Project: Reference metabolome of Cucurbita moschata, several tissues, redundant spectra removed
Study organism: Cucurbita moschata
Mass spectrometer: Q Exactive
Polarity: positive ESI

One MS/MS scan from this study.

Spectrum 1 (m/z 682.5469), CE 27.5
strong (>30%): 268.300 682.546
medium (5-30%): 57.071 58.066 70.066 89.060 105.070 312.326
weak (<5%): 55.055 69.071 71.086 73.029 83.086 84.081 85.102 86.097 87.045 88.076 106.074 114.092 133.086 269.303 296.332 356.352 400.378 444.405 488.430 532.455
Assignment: Tentative composition C37H72N5O6+. This spectrum alone may not be enough to confirm it.
